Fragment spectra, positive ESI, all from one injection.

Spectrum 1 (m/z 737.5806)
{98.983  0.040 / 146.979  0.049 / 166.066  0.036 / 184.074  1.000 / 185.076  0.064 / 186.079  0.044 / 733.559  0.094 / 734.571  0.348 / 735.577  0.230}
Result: Best ion formula, uncertain: C39H82N2O8P+. Another ion of the same compound would help confirm this. Confidence 0.71. RT = 11.1 min

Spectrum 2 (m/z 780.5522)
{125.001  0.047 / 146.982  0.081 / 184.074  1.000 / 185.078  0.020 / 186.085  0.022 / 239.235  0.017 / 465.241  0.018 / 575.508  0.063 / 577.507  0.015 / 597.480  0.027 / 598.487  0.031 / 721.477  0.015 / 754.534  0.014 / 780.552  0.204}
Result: Best ion formula, uncertain: C42H80NNaO8P+. Class: Glycerophospholipids. Confidence 0.62. RT = 11.1 min

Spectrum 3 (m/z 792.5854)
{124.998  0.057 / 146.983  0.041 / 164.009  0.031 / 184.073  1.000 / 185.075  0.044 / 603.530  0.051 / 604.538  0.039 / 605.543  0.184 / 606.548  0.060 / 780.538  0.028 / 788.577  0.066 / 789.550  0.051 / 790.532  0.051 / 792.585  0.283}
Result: Best ion formula, uncertain: C46H83NO7P+. This scan alone may not settle the call. Confidence 0.66. RT = 11.2 min

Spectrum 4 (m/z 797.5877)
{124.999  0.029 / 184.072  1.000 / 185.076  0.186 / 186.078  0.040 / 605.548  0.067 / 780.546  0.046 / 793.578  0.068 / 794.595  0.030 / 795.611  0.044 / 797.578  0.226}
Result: Best ion formula, uncertain: C45H83NO8P+. RT = 11.2 min

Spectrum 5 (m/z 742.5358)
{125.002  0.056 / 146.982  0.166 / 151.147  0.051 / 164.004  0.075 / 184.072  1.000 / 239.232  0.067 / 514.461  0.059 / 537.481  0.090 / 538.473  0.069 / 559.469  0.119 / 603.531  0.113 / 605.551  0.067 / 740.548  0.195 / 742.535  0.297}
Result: Best ion formula, uncertain: C39H78NNaO8P+. This scan alone may not settle the call. Confidence 0.73. RT = 11.3 min

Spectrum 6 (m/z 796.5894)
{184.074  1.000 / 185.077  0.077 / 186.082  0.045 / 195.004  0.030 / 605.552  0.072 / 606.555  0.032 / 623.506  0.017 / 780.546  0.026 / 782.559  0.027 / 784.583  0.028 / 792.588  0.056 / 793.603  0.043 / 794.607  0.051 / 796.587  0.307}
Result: Best ion formula, uncertain: C45H83NO8P+. RT = 11.3 min

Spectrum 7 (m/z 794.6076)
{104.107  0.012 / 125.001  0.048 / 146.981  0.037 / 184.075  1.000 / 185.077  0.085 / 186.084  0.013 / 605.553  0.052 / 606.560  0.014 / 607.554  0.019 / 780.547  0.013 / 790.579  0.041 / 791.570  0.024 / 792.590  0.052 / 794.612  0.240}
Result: Likely formula C46H84NO7P ([M+H]+, ion C46H85NO7P+). This scan alone may not settle the call. Confidence 0.70. RT = 11.5 min

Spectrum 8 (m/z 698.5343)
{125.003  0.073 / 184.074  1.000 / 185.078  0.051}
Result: A weak lead: SM 34:4;O2, C39H73N2O6P, [M+H]+. What was isolated is the M+1 isotope of that ion. Confidence 0.64. RT = 11.6 min

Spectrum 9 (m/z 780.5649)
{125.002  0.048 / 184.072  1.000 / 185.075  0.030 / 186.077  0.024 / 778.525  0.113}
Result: Best ion formula, uncertain: C43H84KNO6P+. Another ion of the same compound would help confirm this. Confidence 0.78. RT = 11.9 min

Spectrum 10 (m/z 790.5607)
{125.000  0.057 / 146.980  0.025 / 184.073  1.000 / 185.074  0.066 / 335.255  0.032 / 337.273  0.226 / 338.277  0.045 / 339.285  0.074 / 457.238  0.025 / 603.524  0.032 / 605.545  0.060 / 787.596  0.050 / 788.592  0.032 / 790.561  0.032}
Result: Likely formula C42H80NO10P ([M+H]+, ion C42H81NO10P+). Confidence 0.88. RT = 12.0 min

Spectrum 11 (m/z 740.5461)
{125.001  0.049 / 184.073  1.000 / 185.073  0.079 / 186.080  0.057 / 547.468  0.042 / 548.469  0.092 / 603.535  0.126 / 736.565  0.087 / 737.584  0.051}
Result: Candidate ion formulas, none certain: C38H79NO10P+ (score 0.09, explains 83%). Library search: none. RT = 12.0 min

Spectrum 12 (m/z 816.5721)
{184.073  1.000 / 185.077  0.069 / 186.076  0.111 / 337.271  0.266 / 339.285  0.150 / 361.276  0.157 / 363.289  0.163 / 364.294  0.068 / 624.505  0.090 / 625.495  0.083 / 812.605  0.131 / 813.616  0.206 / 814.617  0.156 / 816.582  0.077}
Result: A weak lead: PC 36:3;O2, C44H82NO10P, [M+H]+. Confidence 0.54. RT = 12.0 min

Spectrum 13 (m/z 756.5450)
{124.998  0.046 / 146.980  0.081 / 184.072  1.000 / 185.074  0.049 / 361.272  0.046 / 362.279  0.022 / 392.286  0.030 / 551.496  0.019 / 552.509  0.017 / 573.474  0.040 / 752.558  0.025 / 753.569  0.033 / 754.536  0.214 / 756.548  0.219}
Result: Best ion formula, uncertain: C42H79NO8P+. This scan alone may not settle the call. Confidence 0.57. RT = 12.1 min

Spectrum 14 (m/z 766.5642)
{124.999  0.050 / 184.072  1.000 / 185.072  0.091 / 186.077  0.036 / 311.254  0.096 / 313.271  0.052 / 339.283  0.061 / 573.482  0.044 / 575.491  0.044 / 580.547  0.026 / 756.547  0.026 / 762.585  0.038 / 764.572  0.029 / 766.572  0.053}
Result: Likely formula C40H80NO10P ([M+H]+, ion C40H81NO10P+). Confidence 0.87. RT = 12.1 min

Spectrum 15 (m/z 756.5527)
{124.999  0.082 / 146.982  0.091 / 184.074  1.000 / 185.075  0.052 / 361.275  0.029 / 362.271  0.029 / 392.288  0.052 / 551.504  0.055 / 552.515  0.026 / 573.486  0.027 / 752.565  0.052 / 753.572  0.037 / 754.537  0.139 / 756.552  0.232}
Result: Likely formula C42H78NO8P ([M+H]+, ion C42H79NO8P+). Confidence 0.93. RT = 12.1 min

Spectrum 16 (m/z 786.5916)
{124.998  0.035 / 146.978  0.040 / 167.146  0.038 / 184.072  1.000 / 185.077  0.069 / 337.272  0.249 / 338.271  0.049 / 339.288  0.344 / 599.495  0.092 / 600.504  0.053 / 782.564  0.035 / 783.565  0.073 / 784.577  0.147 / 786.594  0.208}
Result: Composition C44H85NO8P+; not identified further. This scan alone may not settle the call. Confidence 0.93. RT = 12.2 min

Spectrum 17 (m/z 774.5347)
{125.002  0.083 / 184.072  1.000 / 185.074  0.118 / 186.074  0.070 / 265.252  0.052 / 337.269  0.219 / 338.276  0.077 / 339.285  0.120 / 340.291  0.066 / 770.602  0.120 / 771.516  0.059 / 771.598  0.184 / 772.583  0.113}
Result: Best ion formula, uncertain: C45H77NO7P+. RT = 12.3 min

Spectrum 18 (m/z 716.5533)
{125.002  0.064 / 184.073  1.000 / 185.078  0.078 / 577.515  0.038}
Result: Likely formula C40H78NO7P ([M+H]+, ion C40H79NO7P+). Confidence 0.88. RT = 12.3 min

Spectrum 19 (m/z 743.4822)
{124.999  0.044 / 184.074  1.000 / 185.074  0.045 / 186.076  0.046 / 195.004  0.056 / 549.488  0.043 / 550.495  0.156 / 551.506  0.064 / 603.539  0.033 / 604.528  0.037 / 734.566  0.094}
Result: Candidate ion formulas, none certain: C38H73NaO10P+ (score 0.43, explains 91%). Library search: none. RT = 12.4 min

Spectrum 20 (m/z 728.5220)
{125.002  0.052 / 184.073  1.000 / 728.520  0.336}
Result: A weak lead: PC 32:3, C40H74NO8P, [M+H]+. Confidence 0.68. RT = 12.5 min

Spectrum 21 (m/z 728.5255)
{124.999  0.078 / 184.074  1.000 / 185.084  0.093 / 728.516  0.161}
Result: Likely formula C40H74NO8P ([M+H]+, ion C40H75NO8P+). Confidence 0.72. RT = 12.5 min

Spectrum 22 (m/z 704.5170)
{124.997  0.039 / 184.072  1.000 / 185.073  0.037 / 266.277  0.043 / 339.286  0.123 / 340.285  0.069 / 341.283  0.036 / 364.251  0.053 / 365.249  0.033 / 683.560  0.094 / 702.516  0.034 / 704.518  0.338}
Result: Likely formula C38H74NO8P ([M+H]+, ion C38H75NO8P+). This scan alone may not settle the call. Confidence 0.76. RT = 12.5 min

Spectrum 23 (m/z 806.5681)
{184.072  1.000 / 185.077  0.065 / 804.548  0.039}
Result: Likely formula C46H80NO8P ([M+H]+, ion C46H81NO8P+). Confidence 0.91. RT = 12.6 min

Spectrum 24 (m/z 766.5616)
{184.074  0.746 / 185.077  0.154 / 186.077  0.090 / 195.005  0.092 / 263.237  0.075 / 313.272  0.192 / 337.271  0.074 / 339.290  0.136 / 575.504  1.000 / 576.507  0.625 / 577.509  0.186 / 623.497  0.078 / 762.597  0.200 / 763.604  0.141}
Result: Composition C40H81NO10P+; not identified further. This scan alone may not settle the call. Confidence 0.91. RT = 12.7 min

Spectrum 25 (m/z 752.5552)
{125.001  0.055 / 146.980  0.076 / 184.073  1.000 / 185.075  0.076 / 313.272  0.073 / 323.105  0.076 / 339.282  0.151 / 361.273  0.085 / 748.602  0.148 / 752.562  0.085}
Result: Best ion formula, uncertain: C43H79NO7P+. This scan alone may not settle the call. Confidence 0.80. RT = 12.8 min

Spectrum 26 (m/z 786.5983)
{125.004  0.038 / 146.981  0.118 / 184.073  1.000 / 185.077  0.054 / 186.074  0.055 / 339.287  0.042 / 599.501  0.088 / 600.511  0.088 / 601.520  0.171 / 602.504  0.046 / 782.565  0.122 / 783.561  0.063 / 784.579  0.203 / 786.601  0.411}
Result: Composition C44H85NO8P+; not identified further. This scan alone may not settle the call. Confidence 0.95. RT = 13.0 min

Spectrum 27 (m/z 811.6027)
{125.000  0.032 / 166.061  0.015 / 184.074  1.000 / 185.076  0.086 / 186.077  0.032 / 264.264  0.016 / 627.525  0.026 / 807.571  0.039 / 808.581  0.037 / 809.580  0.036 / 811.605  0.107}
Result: A weak lead: PC 38:4, C46H84NO8P, [M+H]+. What was isolated is the M+1 isotope of that ion. Confidence 0.68. RT = 13.3 min

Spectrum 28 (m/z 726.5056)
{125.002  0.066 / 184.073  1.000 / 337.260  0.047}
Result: Likely formula C40H72NO8P ([M+H]+, ion C40H73NO8P+). Confidence 0.90. RT = 13.8 min

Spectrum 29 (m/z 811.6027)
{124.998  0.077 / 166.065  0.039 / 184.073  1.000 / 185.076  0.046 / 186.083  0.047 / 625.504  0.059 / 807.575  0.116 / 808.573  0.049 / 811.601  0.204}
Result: Probably PC 38:4, C46H84NO8P, as [M+H]+. What was isolated is the M+1 isotope of that ion. Confidence 0.71. RT = 13.8 min

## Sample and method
Species: Homo sapiens
Mass spectrometer: maXis
Sample metadata: clinical group: cystic fibrosis; material: lung tissue; extract: ethyl acetate:methanol:water 2:2:1
Title: Cystic Fibrosis Human lung tissue
